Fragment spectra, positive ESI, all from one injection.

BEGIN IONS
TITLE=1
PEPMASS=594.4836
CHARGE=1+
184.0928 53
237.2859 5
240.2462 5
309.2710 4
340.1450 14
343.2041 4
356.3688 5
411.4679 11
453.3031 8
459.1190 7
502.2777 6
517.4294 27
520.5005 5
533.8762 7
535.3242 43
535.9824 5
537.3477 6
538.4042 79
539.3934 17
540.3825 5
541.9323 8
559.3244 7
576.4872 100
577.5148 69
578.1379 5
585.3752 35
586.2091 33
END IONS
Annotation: Tentative composition C32H69NO6P+. This scan alone may not settle the call. Some main peaks are unassigned, so the spectrum may be mixed. RT = 37.0 min

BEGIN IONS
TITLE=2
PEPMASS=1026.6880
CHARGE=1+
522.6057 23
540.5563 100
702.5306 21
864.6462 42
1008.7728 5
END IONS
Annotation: Tentative composition C52H100NO18+. This scan alone may not settle the call. Some main peaks are unassigned, so the spectrum may be mixed. RT = 37.1 min

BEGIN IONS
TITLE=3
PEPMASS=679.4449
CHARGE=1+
184.0733 13
455.1955 24 C26H32O5P+
511.2593 100 C30H40O5P+
545.5259 5
567.3224 37 C34H48O5P+
623.3873 7 C38H56O5P+ loss of C4H8
663.0714 4
END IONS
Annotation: Likely formula C42H63O5P ([M+H]+, ion C42H64O5P+). Class: Organic phosphoric acids and derivatives. (p = 0.80). RT = 37.2 min

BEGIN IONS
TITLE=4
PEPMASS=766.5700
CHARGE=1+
184.0068 100
185.0040 13
186.0108 5
623.5296 8
624.5157 10
625.5130 95
707.5035 5 C41H72O7P+ loss of C3H9N
END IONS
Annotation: Tentative composition C44H81NO7P+. This scan alone may not settle the call. (p = 0.66). RT = 37.2 min

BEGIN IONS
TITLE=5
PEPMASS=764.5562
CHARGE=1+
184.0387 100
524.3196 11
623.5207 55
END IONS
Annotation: Tentative composition C44H79NO7P+. This scan alone may not settle the call. (p = 0.68). RT = 37.7 min

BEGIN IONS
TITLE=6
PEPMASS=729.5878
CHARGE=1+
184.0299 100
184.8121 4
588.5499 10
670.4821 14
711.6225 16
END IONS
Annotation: Likely formula C41H81N2O6P ([M+H]+, ion C41H82N2O6P+). This scan alone may not settle the call. (p = 0.78). RT = 37.8 min

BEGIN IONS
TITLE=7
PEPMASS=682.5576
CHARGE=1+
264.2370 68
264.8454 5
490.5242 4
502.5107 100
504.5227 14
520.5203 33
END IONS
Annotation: Likely inorganic or metal-containing ion. (p = 0.80). RT = 38.4 min

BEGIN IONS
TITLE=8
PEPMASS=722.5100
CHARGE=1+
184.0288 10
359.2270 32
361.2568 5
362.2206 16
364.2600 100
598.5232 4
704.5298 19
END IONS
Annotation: Tentative composition C41H73NO7P+. (p = 0.53). RT = 38.7 min

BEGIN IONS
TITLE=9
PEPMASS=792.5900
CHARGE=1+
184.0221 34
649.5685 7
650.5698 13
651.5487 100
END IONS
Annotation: Tentative composition C46H83NO7P+. This scan alone may not settle the call. (p = 0.67). RT = 38.9 min

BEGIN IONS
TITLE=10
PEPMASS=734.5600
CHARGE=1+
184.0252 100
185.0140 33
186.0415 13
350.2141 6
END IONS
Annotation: Ranked ion formulas (unconfirmed): C40H81NO8P+ 0.14. RT = 39.0 min

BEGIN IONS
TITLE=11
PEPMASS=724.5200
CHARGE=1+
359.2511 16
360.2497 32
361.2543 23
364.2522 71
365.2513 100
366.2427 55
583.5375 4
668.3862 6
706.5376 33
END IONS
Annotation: Ranked ion formulas (unconfirmed): C41H75NO7P+ 0.12. RT = 39.1 min

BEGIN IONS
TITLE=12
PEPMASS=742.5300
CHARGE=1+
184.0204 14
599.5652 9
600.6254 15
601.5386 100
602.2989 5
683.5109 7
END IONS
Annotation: Tentative composition C39H78NNaO8P+. This scan alone may not settle the call. RT = 39.6 min

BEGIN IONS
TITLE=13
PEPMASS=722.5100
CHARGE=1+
184.0370 8
359.2671 33 C20H40O3P+
364.2657 100
704.5412 16
END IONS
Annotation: Tentative composition C41H73NO7P+. This scan alone may not settle the call. (p = 0.79). RT = 39.7 min

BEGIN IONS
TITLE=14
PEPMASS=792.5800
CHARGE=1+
184.0327 89
185.0269 15
551.3560 7
651.5753 100 C44H75O3+
END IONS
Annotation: Tentative composition C46H83NO7P+. This scan alone may not settle the call. (p = 0.68). RT = 39.9 min

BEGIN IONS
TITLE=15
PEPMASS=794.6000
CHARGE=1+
184.0260 100
185.0387 20
186.0324 5
653.6041 26
735.5298 13 C43H76O7P+ loss of C3H9N
END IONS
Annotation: Tentative composition C46H85NO7P+. This scan alone may not settle the call. (p = 0.74). RT = 40.3 min

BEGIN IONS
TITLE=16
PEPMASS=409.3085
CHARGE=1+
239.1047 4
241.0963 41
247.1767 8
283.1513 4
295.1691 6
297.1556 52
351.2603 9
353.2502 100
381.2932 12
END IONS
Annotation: Tentative composition C28H41O2+. This scan alone may not settle the call. Some main peaks are unassigned, so the spectrum may be mixed. RT = 40.6 min

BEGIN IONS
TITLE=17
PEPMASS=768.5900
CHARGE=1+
184.0109 100
185.0089 20
186.0259 6
527.3470 7 C29H52O6P+
528.3658 4
585.5270 10 C39H69O3+
626.5936 5
627.5450 42 C38H76O4P+
709.4882 46
END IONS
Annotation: A weak lead: PC O-36:4, C44H83NO7P, [M]+. (p = 0.52). RT = 40.7 min

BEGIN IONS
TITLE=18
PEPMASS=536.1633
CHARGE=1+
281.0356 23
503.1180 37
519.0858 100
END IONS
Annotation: Likely siloxane background ion. This scan alone may not settle the call. (p = 0.93). RT = 40.9 min

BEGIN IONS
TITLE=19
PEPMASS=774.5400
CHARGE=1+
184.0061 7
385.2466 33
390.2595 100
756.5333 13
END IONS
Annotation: Ion formula C45H77NO7P+; adduct and structure open. This scan alone may not settle the call. RT = 41.3 min

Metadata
Sample origin: Homo sapiens
Mass spectrometer: LTQ Orbitrap Velos
Preparation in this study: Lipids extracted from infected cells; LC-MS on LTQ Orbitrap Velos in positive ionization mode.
Dose: MOI 5
Treatment: mock infection
Time: 60 h post-infection
Material: cells
Strain: 2B4
Method: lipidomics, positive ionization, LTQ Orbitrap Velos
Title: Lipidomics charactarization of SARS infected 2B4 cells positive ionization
Keywords: proteomics
MassIVE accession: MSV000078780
